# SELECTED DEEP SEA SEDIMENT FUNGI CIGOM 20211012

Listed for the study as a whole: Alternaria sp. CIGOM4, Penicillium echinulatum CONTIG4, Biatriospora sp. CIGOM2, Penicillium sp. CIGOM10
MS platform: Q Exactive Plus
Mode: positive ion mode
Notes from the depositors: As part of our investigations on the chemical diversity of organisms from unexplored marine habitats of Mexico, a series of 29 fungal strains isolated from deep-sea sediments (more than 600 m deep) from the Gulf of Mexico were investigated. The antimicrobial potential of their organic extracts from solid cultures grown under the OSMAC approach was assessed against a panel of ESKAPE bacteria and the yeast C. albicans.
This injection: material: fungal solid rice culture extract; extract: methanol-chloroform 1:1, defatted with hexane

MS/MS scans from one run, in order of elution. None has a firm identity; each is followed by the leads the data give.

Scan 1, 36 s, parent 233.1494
{73.0285, 4717} (C3H5O2+)
{87.0442, 1381} (C4H7O2+)
{98.0601, 10000} (C5H8NO+)
{100.0392, 2084} (C4H6NO2+)
{104.0706, 8208} (C4H10NO2+)
{112.0757, 1633} (C6H10NO+)
{130.0863, 1223} (C6H12NO2+)
{140.0707, 1736} (C7H10NO2+)
{151.9767, 1299}
{163.9406, 1123}
{172.0968, 7178} (C8H14NO3+)
{179.9721, 1256}
{181.9511, 1511}
{182.9530, 993}
{187.9760, 1161}
{188.0552, 1140}
{193.1389, 1254}
{233.1496, 6406} (precursor)
Interpretation: Likely formula C10H20N2O4 ([M+H]+, ion C10H21N2O4+). Likely class: Carboxylic acids and derivatives. (p = 0.81)

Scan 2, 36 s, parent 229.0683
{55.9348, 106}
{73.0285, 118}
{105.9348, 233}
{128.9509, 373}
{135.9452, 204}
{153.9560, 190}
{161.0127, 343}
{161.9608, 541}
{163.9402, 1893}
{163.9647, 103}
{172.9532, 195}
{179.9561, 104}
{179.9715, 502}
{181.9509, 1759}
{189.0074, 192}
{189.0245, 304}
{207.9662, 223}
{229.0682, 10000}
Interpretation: Best ion formula, uncertain: C8H14NaO6+. Another ion of the same compound would help confirm this.

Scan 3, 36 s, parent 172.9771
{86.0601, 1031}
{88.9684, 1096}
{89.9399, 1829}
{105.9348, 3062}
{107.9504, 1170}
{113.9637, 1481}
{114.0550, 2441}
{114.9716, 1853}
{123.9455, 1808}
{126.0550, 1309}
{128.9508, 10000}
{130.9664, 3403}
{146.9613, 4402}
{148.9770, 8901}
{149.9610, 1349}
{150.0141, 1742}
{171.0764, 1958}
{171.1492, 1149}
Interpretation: Reads as inorganic or metal-containing ion. (p = 0.80)

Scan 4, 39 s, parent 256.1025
{73.0285, 10000} (C3H5O2+)
{87.0441, 1862} (C4H7O2+)
{89.0597, 1561} (C4H9O2+)
{99.0917, 3309}
{102.0913, 1229} (C5H12NO+)
{113.0595, 919} (C6H9O2+)
{123.1168, 977}
{126.0525, 889}
{133.0859, 981} (C6H13O3+)
{136.0604, 3130} (C4H10NO4+)
{140.0684, 898}
{141.1022, 1241}
{148.9771, 911}
{155.9746, 908}
{195.1129, 789}
{225.1088, 1067}
{232.9261, 811}
{250.9371, 1068}
Interpretation: Best ion formula, uncertain: C8H18NO8+. (p = 0.83)

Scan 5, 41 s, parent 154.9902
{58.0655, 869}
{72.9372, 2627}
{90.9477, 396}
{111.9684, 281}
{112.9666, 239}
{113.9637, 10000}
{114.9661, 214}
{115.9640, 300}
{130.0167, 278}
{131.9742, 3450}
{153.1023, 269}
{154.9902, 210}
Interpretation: Reads as inorganic or metal-containing ion. (p = 0.80)

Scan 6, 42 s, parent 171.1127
{70.0653, 765} (C4H8N+)
{73.0285, 2646} (C3H5O2+)
{85.0760, 2035} (C4H9N2+)
{86.0600, 1118} (C4H8NO+)
{89.9398, 928}
{105.9348, 1101}
{109.0761, 5625} (C6H9N2+)
{111.0917, 976} (C6H11N2+)
{113.0597, 4297} (C6H9O2+)
{113.9636, 879}
{114.0549, 919} (C5H8NO2+)
{114.9715, 909}
{126.0550, 1192} (C6H8NO2+)
{128.9507, 4495}
{130.9664, 2151}
{146.9613, 1948}
{148.9770, 4988}
{171.1127, 10000} (precursor)
Interpretation: Best ion formula, uncertain: C8H15N2O2+. (p = 0.63)

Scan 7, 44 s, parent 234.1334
{70.0653, 10000} (C4H8N+)
{73.0285, 8203} (C3H5O2+)
{84.0809, 1594} (C5H10N+)
{86.0601, 1832} (C4H8NO+)
{87.0441, 4790} (C4H7O2+)
{98.0601, 2410} (C5H8NO+)
{100.0758, 1241} (C5H10NO+)
{102.0551, 1124} (C4H8NO2+)
{104.0707, 1716} (C4H10NO2+)
{113.0597, 1097} (C6H9O2+)
{127.0753, 1697} (C7H11O2+)
{130.0864, 2336} (C6H12NO2+)
{144.1021, 1207} (C7H14NO2+)
{156.1020, 1201} (C8H14NO2+)
{172.0968, 2915} (C8H14NO3+)
{216.1228, 2693} (C10H18NO4+)
{232.1543, 5161}
{234.1335, 2625} (precursor)
Interpretation: Likely formula C10H19NO5 ([M+H]+, ion C10H20NO5+). (p = 0.82)

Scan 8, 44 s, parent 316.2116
{73.0284, 474} (C3H5O2+)
{85.0647, 345}
{87.0440, 751} (C4H7O2+)
{102.0913, 266}
{116.1071, 348}
{123.1169, 502} (C9H15+)
{159.0653, 827} (C7H11O4+)
{176.0917, 3425} (C7H14NO4+)
{177.0951, 231}
{184.1697, 213}
{216.1230, 10000} (C10H18NO4+)
{217.1265, 1075}
{248.9004, 375}
{260.1497, 248}
{266.9106, 524}
{276.8724, 233}
{316.2116, 8735} (precursor)
Interpretation: Tentatively COC(=O)CCC(=O)OCCN1C(C)(C)CC(O)CC1(C)C (C16H29NO5, [M+H]+). (p = 0.62).
Chance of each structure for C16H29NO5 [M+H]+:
COC(=O)CCC(=O)OCCN1C(C)(C)CC(O)CC1(C)C: 0.62
C=C(CC(=O)OC)OOCCN1C(C)(C)CC(O)CC1(C)C: 0.06
COC(=O)CCC(=O)OCCN1C(C)(C)CCC(O)C1(C)C: 0.03
none of these: 0.29

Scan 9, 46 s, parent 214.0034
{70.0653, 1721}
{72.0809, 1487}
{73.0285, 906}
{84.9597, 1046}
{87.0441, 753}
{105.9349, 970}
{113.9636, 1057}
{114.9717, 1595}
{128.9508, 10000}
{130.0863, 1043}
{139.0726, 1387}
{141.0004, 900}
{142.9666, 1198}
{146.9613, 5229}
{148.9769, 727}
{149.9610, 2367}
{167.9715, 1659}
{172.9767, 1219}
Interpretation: Reads as inorganic or metal-containing ion. (p = 0.80)

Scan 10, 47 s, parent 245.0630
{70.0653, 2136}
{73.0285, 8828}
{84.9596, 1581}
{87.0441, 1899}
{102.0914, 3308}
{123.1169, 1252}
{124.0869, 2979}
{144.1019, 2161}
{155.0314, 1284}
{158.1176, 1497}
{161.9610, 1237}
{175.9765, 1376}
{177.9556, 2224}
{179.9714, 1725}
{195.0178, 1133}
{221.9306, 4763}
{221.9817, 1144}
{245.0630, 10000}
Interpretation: Low-mass fragments fit 87.0441 C4H7O2+, 73.0285 C3H5O2+, 70.0653 C4H8N+. Formula: undetermined. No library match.

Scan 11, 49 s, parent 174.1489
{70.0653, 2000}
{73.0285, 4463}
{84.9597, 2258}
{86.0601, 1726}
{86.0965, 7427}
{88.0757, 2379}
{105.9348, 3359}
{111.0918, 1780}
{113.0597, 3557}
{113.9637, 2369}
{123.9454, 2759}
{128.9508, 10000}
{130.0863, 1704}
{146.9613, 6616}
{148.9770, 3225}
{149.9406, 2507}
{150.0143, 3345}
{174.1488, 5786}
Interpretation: Likely formula C9H19NO2 ([M+H]+, ion C9H20NO2+). Some main peaks are unassigned, so the spectrum may be mixed.

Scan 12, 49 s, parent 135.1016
{53.9394, 422}
{70.0653, 501}
{72.0808, 778}
{73.0285, 465} (C3H5O2+)
{73.0649, 10000} (C4H9O+)
{74.0602, 391}
{74.0682, 610}
{79.0544, 229}
{89.0598, 1550} (C4H9O2+)
{91.0543, 1282}
{93.0699, 440}
{96.0419, 735}
{102.0914, 1389}
{113.9638, 203}
{116.0707, 393}
{126.9554, 627}
{133.0762, 745}
Interpretation: Tentatively 2-(2-Ethoxyethoxy)ethanol, CCOCCOCCO (C6H14O3, [M+H]+). This spectrum alone may not be enough to confirm it. (p = 0.55).
Chance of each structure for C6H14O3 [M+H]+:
2-(2-Ethoxyethoxy)ethanol, CCOCCOCCO: 0.55
none of these: 0.45

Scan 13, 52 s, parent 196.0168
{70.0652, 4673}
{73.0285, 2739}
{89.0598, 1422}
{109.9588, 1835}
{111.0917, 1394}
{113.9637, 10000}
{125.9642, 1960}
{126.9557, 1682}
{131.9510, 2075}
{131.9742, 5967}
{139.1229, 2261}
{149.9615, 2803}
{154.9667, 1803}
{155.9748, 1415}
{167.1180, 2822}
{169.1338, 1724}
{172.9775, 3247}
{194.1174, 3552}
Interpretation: Reads as inorganic or metal-containing ion. (p = 0.65)

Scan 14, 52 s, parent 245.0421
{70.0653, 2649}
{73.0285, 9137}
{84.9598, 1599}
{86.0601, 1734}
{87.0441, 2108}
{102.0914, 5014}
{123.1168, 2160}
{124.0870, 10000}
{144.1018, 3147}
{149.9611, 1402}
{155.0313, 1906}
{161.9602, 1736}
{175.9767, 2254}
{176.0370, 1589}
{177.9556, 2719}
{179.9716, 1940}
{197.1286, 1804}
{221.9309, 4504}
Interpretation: Low-mass fragments fit 124.0870 C6H10N3+, 87.0441 C4H7O2+, 86.0601 C4H8NO+, 73.0285 C3H5O2+, 70.0653 C4H8N+. Formula: undetermined. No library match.

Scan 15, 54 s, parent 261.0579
{70.0652, 473}
{73.0285, 1049} (C3H5O2+)
{84.9598, 399}
{86.0600, 349}
{87.0442, 352}
{113.0594, 613} (C6H9O2+)
{120.0808, 333}
{130.0863, 275}
{136.0759, 403}
{141.0158, 10000} (C4H6NaO4+)
{142.0194, 379}
{155.9752, 438}
{184.1329, 452}
{219.0190, 347}
{237.0293, 329}
{237.9083, 1884}
{255.9186, 792}
{259.1652, 842}
Interpretation: Likely formula C8H14O8 ([M+Na]+, ion C8H14NaO8+). Another ion of the same compound would help confirm this. (p = 0.87)

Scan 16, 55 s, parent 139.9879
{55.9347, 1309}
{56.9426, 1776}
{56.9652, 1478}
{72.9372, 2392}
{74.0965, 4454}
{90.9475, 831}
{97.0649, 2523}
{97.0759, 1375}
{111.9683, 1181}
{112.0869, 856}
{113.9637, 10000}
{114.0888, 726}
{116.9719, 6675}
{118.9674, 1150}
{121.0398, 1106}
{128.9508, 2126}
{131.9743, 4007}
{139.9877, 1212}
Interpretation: Reads as inorganic or metal-containing ion. (p = 0.80)

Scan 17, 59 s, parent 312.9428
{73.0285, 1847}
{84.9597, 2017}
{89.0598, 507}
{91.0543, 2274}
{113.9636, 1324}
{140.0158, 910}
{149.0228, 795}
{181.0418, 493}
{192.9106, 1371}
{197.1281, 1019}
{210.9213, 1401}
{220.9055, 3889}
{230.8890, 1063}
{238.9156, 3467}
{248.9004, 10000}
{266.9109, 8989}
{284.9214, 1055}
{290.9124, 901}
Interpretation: Reads as inorganic or metal-containing ion. (p = 0.80)

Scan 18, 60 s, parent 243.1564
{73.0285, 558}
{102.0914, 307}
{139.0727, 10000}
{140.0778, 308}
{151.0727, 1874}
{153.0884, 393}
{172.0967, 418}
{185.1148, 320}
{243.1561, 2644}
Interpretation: Formula: undetermined. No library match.

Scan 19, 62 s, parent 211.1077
{70.0653, 6401} (C4H8N+)
{72.0809, 554} (C4H10N+)
{73.0285, 497} (C3H5O2+)
{86.0601, 758} (C4H8NO+)
{98.0601, 10000} (C5H8NO+)
{99.0633, 494}
{126.0550, 2766} (C6H8NO2+)
{153.1387, 2197}
{154.1419, 535}
{165.1026, 521} (C9H13N2O+)
{170.9848, 534}
{181.1335, 2456}
{182.1371, 704}
{183.1128, 7480} (C9H15N2O2+)
{184.1165, 600}
{192.1135, 1460}
{209.1287, 606}
{211.1095, 1100} (precursor)
Interpretation: Likely formula C10H14N2O3 ([M+H]+, ion C10H15N2O3+). Likely class: Carboxylic acids and derivatives. (p = 0.72).
Chance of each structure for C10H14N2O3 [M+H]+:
Cyclic-Pro-hyp, O=C1C2CC(O)CN2C(=O)C2CCCN12: 0.19
none of these: 0.81

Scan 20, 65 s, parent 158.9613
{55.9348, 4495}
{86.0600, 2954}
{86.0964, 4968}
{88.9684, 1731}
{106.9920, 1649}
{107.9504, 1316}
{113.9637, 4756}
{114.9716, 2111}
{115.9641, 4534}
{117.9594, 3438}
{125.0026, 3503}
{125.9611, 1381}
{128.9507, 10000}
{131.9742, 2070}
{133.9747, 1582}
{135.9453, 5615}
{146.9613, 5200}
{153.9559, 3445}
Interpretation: Reads as inorganic or metal-containing ion. (p = 0.65)

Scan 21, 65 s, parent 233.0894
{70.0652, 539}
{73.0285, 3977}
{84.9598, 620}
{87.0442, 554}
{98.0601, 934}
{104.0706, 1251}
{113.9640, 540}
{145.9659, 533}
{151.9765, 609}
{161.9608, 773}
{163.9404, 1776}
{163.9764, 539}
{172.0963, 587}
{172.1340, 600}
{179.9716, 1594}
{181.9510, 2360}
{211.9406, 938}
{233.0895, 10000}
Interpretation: Ion formula C10H14N2NaO3+; adduct and structure open. Another ion of the same compound would help confirm this.

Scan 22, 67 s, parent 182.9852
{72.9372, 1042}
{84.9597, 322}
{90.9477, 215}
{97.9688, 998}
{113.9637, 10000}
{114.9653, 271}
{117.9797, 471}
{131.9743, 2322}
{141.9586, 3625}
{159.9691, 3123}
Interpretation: Reads as inorganic or metal-containing ion. (p = 0.80)

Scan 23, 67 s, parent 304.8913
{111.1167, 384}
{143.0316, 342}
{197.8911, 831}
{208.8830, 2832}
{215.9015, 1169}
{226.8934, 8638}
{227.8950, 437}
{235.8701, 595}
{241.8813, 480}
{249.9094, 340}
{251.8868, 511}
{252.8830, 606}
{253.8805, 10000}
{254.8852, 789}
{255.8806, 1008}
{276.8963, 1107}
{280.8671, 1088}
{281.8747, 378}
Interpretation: Reads as inorganic or metal-containing ion. (p = 0.80)

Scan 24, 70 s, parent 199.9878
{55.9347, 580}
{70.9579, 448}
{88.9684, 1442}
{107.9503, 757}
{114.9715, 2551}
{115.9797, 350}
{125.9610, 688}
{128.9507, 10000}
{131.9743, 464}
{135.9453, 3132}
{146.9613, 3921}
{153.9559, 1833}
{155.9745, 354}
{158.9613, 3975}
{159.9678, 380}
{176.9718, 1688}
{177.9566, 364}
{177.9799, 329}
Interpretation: Reads as inorganic or metal-containing ion. (p = 0.80)

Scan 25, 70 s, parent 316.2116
{60.0446, 292}
{62.0603, 602} (C2H8NO+)
{81.0700, 261}
{87.0442, 279}
{102.0914, 10000} (C5H12NO+)
{103.0946, 593}
{104.0706, 357}
{115.0386, 288}
{123.1169, 2209} (C9H15+)
{128.1071, 331}
{172.0967, 596} (C8H14NO3+)
{176.0915, 455} (C7H14NO4+)
{184.1691, 290}
{216.1229, 1526} (C10H18NO4+)
{248.8999, 574}
{266.9111, 586}
{276.8741, 425}
{316.2116, 4666} (precursor)
Interpretation: Likely formula C16H29NO5 ([M+H]+, ion C16H30NO5+). (p = 0.87).
Chance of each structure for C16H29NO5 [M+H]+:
COC(=O)CCC(=O)OCCN1C(C)(C)CC(O)CC1(C)C: 0.11
CC1(C)CC(OC(=O)CCCC(=O)O)CC(C)(C)N1CCO (in silico): 0.03
COC(=O)CCC(=O)OC1CC(C)(C)N(CCO)C(C)(C)C1 (in silico): 0.03
none of these: 0.83
